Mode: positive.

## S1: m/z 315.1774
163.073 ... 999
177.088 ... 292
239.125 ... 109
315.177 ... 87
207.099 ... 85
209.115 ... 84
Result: No formula scored well. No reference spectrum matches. Retention time: 348 s.

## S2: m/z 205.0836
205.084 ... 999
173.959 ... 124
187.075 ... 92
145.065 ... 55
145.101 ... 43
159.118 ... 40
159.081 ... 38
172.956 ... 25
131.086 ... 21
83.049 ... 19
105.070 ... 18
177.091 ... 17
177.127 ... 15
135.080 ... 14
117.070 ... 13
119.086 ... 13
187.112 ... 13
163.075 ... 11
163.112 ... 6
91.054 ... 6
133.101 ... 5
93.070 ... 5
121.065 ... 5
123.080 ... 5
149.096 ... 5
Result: Fragments with one fitting formula: 135.080 C9H11O+, 119.086 C9H11+, 105.070 C8H9+, 83.049 C5H7O+. No formula scored well. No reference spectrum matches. Retention time: 346 s.

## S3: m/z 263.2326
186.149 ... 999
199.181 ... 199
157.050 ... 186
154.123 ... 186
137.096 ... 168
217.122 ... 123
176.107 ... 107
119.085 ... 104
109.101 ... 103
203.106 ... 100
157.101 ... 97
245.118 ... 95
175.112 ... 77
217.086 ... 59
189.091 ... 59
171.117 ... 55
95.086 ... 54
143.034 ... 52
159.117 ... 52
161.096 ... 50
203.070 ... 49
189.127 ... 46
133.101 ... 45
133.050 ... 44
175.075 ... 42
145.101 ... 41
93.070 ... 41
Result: No formula scored well. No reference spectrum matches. Retention time: 345 s.

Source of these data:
Source given for the study: environmental samples
Acquired on: Q Exactive
Run details: method: C18 reverse phase, positive ESI, Q Exactive; latitude and longitude as deposited: 34.85 N, 121.40 W
Study: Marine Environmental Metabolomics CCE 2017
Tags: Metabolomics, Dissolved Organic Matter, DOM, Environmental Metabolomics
